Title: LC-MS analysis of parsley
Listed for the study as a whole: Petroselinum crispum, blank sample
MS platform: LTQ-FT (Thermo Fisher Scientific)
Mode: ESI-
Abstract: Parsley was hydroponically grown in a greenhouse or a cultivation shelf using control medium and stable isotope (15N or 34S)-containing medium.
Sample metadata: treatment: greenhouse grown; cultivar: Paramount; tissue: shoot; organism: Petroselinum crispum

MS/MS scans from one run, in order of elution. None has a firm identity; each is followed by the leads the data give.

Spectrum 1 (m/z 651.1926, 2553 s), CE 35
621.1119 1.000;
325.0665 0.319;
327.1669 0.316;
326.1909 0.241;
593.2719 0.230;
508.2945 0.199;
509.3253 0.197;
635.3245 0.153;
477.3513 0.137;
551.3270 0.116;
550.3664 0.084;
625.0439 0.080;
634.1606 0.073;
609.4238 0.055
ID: Ion formula probably C30H35O16-. Some main peaks are unassigned, so the spectrum may be mixed.

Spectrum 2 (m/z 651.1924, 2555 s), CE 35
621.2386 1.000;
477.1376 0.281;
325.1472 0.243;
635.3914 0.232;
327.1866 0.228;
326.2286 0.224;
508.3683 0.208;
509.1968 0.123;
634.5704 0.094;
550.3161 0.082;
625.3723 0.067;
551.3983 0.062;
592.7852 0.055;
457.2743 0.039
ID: Ion formula probably C30H35O16-. A better scan would help confirm this. Some main peaks are unassigned, so the spectrum may be mixed.

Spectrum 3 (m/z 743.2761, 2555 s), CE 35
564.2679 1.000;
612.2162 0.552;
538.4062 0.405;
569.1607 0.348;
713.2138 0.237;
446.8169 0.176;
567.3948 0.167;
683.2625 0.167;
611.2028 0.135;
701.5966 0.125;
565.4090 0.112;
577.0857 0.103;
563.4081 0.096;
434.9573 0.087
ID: Ion formula probably C34H47O18-. A better scan would help confirm this. Some main peaks are unassigned, so the spectrum may be mixed.

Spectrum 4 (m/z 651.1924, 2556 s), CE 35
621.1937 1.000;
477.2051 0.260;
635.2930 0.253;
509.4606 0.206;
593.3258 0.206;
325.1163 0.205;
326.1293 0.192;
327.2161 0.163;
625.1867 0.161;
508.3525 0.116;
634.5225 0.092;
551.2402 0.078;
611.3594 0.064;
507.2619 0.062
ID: Ion formula probably C30H35O16-. A better scan would help confirm this. Some main peaks are unassigned, so the spectrum may be mixed.

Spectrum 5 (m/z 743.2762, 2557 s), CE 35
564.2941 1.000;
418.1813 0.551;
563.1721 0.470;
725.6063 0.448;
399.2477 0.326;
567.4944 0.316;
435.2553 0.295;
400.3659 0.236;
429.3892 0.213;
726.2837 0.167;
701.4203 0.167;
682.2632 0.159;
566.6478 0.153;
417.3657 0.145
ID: Ion formula probably C34H47O18-. A better scan would help confirm this.

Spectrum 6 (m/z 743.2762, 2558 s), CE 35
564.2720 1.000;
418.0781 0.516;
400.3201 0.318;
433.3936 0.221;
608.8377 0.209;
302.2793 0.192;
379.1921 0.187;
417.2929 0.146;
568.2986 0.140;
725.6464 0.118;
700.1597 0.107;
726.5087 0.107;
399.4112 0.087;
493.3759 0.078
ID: Ion formula probably C34H47O18-. A better scan would help confirm this.

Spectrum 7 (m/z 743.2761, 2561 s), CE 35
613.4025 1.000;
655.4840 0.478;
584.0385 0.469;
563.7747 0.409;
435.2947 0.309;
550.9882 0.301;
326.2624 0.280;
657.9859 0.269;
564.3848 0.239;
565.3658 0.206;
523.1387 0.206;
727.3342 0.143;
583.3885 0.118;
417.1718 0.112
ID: Ion formula probably C34H47O18-. A better scan would help confirm this. Some main peaks are unassigned, so the spectrum may be mixed.

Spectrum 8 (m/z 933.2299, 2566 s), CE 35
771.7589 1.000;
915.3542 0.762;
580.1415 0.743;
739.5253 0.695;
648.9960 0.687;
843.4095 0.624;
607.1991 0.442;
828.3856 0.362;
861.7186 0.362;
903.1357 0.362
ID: Ion formula probably C42H45O24-. Some main peaks are unassigned, so the spectrum may be mixed.

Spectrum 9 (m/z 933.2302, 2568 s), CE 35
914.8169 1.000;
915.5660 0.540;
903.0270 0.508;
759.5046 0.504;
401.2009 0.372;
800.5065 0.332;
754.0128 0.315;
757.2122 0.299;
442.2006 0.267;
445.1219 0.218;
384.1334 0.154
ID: Ion formula probably C42H45O24-. A better scan would help confirm this. Some main peaks are unassigned, so the spectrum may be mixed.

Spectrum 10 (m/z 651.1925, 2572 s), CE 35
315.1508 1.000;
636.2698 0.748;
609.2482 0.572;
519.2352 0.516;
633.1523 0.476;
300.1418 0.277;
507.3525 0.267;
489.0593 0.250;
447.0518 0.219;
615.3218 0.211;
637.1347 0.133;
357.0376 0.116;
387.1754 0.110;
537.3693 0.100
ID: Ion formula probably C30H35O16-. A better scan would help confirm this. Some main peaks are unassigned, so the spectrum may be mixed.

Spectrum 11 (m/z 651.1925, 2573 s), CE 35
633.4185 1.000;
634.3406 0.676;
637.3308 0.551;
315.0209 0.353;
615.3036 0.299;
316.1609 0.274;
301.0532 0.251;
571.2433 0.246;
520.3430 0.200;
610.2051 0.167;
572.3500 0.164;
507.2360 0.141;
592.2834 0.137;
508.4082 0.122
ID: Ion formula probably C30H35O16-. Some main peaks are unassigned, so the spectrum may be mixed.

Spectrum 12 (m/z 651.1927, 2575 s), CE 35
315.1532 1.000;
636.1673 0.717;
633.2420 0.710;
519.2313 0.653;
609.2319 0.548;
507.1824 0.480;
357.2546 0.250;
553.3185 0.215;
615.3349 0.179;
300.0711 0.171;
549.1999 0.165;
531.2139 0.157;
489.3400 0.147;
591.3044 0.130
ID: Ion formula probably C30H35O16-. A better scan would help confirm this. Some main peaks are unassigned, so the spectrum may be mixed.

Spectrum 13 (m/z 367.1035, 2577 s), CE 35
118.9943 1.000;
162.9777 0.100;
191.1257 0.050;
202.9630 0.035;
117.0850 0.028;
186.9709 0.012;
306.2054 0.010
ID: Tentative formulas, best first: C18H18ClF2N2O2-, score 0.27.

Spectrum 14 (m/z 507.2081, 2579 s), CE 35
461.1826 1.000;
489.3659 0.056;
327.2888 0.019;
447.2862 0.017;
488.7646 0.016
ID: Ion formula C22H35O13-; adduct and structure open. A better scan would help confirm this. Some main peaks are unassigned, so the spectrum may be mixed.

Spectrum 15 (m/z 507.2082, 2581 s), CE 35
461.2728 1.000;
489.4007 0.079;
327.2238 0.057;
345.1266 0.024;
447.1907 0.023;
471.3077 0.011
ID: Ion formula C22H35O13-; adduct and structure open. A better scan would help confirm this. Some main peaks are unassigned, so the spectrum may be mixed.

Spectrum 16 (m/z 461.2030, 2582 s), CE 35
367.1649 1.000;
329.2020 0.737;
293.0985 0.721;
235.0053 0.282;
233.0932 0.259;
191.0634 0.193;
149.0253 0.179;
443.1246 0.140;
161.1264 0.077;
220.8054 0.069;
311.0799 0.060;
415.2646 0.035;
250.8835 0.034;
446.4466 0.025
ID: Ion formula probably C21H33O11-. This ion alone may not settle the call. Some main peaks are unassigned, so the spectrum may be mixed.

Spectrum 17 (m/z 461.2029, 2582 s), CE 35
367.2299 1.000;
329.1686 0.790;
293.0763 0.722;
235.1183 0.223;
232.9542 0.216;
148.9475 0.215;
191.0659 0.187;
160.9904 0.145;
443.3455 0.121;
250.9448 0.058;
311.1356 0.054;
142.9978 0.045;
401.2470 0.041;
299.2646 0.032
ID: Ion formula probably C21H33O11-. This ion alone may not settle the call. Some main peaks are unassigned, so the spectrum may be mixed.

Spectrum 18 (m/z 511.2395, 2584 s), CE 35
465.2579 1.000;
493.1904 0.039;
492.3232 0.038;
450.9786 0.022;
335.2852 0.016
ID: Ion formula C22H39O13-; adduct and structure open. A better scan would help confirm this. Some main peaks are unassigned, so the spectrum may be mixed.

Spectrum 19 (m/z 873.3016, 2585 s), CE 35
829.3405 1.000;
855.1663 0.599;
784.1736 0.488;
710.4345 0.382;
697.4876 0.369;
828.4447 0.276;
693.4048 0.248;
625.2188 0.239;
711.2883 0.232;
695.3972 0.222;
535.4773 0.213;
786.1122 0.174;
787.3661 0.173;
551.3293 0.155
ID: Ion formula probably C39H53O22-. A better scan would help confirm this. Some main peaks are unassigned, so the spectrum may be mixed.

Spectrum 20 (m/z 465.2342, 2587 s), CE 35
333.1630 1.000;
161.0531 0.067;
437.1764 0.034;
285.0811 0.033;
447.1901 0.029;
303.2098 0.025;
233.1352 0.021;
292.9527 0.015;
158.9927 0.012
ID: Ion formula probably C21H37O11-. This ion alone may not settle the call. Some main peaks are unassigned, so the spectrum may be mixed.

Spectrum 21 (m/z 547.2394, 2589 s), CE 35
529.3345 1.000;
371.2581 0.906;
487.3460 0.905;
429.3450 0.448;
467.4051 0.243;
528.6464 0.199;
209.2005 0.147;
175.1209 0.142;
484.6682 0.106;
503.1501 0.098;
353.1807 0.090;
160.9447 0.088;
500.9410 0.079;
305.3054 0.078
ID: Ion formula probably C25H39O13-. Some main peaks are unassigned, so the spectrum may be mixed.

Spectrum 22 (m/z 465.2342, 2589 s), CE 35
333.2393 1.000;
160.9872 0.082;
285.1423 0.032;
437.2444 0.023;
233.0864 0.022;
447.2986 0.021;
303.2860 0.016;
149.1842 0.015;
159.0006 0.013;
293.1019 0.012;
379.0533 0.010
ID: Ion formula probably C21H37O11-. A better scan would help confirm this. Some main peaks are unassigned, so the spectrum may be mixed.

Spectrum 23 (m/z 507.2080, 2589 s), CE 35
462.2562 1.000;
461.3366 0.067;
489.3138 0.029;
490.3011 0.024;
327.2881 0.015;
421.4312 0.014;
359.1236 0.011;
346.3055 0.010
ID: Ion formula C22H35O13-; adduct and structure open. A better scan would help confirm this. Some main peaks are unassigned, so the spectrum may be mixed.

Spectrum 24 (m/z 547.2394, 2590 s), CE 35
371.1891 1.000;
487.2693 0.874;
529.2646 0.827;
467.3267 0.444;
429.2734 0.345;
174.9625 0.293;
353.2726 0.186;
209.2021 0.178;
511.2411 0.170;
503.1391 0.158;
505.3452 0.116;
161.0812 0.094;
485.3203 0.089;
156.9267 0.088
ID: Ion formula probably C25H39O13-. A better scan would help confirm this. Some main peaks are unassigned, so the spectrum may be mixed.

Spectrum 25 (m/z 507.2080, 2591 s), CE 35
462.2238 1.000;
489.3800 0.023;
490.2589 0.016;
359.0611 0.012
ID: Ion formula probably C22H35O13-. A better scan would help confirm this. Some main peaks are unassigned, so the spectrum may be mixed.

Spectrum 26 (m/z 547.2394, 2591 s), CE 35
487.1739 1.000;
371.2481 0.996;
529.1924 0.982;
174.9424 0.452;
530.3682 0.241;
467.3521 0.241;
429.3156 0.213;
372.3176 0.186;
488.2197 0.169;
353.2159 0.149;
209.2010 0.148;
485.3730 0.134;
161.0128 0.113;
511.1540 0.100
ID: Ion formula probably C25H39O13-. A better scan would help confirm this. Some main peaks are unassigned, so the spectrum may be mixed.

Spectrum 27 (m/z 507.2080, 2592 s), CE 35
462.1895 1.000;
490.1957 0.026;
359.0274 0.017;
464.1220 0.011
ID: Ion formula probably C22H35O13-. A better scan would help confirm this. Some main peaks are unassigned, so the spectrum may be mixed.

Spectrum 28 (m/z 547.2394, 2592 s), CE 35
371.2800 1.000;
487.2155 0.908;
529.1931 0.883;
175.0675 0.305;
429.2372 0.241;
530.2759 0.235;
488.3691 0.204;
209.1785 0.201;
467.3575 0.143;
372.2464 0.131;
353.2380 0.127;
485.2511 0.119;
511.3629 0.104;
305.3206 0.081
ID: Ion formula probably C25H39O13-. A better scan would help confirm this. Some main peaks are unassigned, so the spectrum may be mixed.

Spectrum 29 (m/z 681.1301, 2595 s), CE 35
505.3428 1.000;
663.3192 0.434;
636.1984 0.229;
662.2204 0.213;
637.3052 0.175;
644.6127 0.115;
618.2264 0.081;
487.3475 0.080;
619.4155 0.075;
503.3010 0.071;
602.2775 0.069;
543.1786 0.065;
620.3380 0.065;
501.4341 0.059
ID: Ion formula probably C29H29O19-. Some main peaks are unassigned, so the spectrum may be mixed.
